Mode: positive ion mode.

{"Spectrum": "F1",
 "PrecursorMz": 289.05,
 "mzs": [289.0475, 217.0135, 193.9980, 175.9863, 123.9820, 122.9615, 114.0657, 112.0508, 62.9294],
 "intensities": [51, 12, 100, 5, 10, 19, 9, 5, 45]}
No confident match or formula. RT = 540 s

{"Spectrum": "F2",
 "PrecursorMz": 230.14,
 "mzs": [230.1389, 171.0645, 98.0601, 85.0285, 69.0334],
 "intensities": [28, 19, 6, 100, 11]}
Fragments with one fitting formula: 98.0601 C5H8NO+, 85.0285 C4H5O2+, 69.0334 C4H5O+. RT = 489 s

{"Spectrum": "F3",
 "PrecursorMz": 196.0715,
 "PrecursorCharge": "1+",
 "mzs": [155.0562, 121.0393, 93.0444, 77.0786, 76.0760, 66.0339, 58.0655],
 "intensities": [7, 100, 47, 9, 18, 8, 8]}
Fragments with one fitting formula: 121.0393 C6H5N2O+, 93.0444 C5H5N2+, 76.0760 C3H10NO+, 66.0339 C4H4N+, 58.0655 C3H8N+. RT = 585 s

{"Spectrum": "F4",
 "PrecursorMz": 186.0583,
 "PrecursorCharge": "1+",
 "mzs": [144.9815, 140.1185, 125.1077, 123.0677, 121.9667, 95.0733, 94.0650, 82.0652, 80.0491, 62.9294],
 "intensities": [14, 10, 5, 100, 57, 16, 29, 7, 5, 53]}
Fragments with one fitting formula: 94.0650 C6H8N+, 82.0652 C5H8N+, 80.0491 C5H6N+. RT = 511 s

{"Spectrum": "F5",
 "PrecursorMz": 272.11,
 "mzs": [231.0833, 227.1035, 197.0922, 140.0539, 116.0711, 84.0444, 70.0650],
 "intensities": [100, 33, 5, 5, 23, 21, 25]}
Fragments with one fitting formula: 84.0444 C4H6NO+, 70.0650 C4H8N+. RT = 504 s

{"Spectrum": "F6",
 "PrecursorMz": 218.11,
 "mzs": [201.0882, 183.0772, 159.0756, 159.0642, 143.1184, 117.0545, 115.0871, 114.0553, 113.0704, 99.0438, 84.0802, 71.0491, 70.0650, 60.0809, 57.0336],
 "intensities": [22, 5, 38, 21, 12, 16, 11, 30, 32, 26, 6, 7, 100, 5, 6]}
Fragments with one fitting formula: 60.0809 C3H10N+. RT = 586 s

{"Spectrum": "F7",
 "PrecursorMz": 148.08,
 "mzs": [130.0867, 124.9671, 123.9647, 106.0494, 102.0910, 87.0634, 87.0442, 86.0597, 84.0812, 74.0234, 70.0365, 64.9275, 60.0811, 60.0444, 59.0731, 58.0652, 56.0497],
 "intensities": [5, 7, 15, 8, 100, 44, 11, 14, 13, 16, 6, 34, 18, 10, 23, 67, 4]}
Fragments with one fitting formula: 102.0910 C5H12NO+, 86.0597 C4H8NO+, 84.0812 C5H10N+, 60.0811 C3H10N+, 60.0444 C2H6NO+, 58.0652 C3H8N+. RT = 630 s

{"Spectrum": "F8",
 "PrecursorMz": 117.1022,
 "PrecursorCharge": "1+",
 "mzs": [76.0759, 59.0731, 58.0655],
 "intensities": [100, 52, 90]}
Fragments with one fitting formula: 76.0759 C3H10NO+, 58.0655 C3H8N+. RT = 569 s

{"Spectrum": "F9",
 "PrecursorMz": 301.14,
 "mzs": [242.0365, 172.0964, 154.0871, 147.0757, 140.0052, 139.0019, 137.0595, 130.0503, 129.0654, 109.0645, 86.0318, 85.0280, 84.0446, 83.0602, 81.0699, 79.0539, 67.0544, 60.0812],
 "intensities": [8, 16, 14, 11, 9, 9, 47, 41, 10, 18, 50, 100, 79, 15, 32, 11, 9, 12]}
Fragments with one fitting formula: 172.0964 C8H14NO3+, 137.0595 C8H9O2+, 130.0503 C5H8NO3+, 129.0654 C5H9N2O2+, 109.0645 C7H9O+, 85.0280 C4H5O2+, 84.0446 C4H6NO+, 83.0602 C4H7N2+, 81.0699 C6H9+, 79.0539 C6H7+, 67.0544 C5H7+, 60.0812 C3H10N+. RT = 629 s

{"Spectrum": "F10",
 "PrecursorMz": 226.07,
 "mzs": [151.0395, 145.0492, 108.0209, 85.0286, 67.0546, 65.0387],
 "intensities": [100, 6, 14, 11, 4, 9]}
Fragments with one fitting formula: 145.0492 C6H9O4+, 85.0286 C4H5O2+, 65.0387 C5H5+. RT = 503 s

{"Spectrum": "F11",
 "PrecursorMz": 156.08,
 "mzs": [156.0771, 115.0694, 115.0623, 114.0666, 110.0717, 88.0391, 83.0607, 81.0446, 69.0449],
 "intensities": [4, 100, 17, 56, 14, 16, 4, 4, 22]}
Unassigned. RT = 545 s

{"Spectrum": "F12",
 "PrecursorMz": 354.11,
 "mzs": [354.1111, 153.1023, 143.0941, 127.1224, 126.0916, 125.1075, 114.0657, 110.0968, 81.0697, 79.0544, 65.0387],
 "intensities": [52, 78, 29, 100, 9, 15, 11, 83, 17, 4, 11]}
Fragments with one fitting formula: 153.1023 C8H13N2O+, 126.0916 C7H12NO+, 125.1075 C7H13N2+, 110.0968 C7H12N+, 81.0697 C6H9+, 65.0387 C5H5+. RT = 551 s

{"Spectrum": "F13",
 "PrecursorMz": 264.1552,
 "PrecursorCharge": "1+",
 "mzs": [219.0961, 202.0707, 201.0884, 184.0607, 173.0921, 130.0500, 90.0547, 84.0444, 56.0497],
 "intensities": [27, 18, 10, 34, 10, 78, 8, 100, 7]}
Fragments with one fitting formula: 173.0921 C7H13N2O3+, 130.0500 C5H8NO3+, 90.0547 C3H8NO2+, 84.0444 C4H6NO+, 56.0497 C3H6N+. RT = 566 s

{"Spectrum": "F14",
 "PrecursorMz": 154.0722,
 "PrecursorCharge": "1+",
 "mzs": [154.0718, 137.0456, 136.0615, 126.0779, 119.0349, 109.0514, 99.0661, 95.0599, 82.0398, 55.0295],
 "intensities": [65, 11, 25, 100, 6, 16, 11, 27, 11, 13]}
Fragments with one fitting formula: 137.0456 C5H5N4O+, 136.0615 C5H6N5+, 99.0661 C3H7N4+, 95.0599 C5H7N2+, 82.0398 C3H4N3+, 55.0295 C2H3N2+. RT = 626 s

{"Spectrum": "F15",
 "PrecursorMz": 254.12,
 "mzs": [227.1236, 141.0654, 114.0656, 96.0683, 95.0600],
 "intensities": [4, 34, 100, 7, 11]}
Fragments with one fitting formula: 141.0654 C6H9N2O2+. RT = 541 s

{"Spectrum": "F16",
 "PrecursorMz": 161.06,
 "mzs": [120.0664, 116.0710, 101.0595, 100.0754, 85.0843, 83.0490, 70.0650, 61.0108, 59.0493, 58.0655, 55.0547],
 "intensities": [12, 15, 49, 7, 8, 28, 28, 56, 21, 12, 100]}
Fragments with one fitting formula: 100.0754 C5H10NO+, 83.0490 C5H7O+, 70.0650 C4H8N+, 58.0655 C3H8N+, 55.0547 C4H7+. RT = 582 s

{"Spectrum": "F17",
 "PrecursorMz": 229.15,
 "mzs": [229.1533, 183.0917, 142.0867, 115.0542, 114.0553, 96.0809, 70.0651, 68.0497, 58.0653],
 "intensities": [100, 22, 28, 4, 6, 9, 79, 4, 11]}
Fragments with one fitting formula: 96.0809 C6H10N+, 70.0651 C4H8N+, 58.0653 C3H8N+. RT = 498 s

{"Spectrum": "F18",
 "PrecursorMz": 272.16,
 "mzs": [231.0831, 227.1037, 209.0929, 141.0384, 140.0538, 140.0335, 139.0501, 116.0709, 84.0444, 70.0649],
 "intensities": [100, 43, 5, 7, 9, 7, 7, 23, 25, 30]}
Fragments with one fitting formula: 139.0501 C6H7N2O2+, 116.0709 C5H10NO2+, 84.0444 C4H6NO+, 70.0649 C4H8N+. RT = 508 s

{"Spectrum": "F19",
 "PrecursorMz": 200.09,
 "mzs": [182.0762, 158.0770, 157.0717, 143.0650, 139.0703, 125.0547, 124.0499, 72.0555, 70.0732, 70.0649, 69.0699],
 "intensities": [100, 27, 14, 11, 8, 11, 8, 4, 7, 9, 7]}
Fragments with one fitting formula: 70.0649 C4H8N+, 69.0699 C5H9+. RT = 588 s

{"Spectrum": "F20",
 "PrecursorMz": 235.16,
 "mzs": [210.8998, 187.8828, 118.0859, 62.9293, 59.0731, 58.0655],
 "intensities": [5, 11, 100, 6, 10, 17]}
Possibly a dimer of the ion at 118.0859. Fragments with one fitting formula: 58.0655 C3H8N+. RT = 594 s

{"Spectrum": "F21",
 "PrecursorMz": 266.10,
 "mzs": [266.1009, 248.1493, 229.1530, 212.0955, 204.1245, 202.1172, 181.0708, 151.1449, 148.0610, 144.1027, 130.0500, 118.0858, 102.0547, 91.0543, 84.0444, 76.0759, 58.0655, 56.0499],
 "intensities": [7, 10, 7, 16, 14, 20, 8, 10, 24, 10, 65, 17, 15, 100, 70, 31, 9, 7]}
Fragments with one fitting formula: 130.0500 C5H8NO3+, 118.0858 C5H12NO2+, 102.0547 C4H8NO2+, 91.0543 C7H7+, 84.0444 C4H6NO+, 76.0759 C3H10NO+, 58.0655 C3H8N+, 56.0499 C3H6N+. RT = 586 s

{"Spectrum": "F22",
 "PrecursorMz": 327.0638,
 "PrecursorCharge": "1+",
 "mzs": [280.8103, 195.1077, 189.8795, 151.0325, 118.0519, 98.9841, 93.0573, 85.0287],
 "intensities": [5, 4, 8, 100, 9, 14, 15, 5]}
Fragments with one fitting formula: 85.0287 C4H5O2+. RT = 518 s

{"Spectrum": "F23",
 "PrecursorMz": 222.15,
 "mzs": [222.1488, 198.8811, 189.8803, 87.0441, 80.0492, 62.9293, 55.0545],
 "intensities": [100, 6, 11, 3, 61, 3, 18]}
Fragments with one fitting formula: 87.0441 C4H7O2+, 80.0492 C5H6N+, 55.0545 C4H7+. RT = 574 s

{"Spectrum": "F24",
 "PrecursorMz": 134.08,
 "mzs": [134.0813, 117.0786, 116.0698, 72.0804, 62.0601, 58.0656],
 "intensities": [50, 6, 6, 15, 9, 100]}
Fragments with one fitting formula: 72.0804 C4H10N+, 62.0601 C2H8NO+, 58.0656 C3H8N+. RT = 616 s

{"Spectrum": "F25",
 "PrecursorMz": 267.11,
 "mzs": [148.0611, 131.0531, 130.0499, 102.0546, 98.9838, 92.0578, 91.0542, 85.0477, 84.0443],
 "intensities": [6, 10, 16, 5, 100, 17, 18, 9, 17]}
Fragments with one fitting formula: 130.0499 C5H8NO3+, 91.0542 C7H7+, 84.0443 C4H6NO+. RT = 585 s

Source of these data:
Organism: Homo sapiens
Instrument: Q Exactive
Sample metadata: method: pHILIC, Q Exactive, positive mode MS/MS; clinical group: resistant hypertension patients; extract: chloroform/methanol/water (1:3:1); material: urine; smoking: NonSmoker
Study: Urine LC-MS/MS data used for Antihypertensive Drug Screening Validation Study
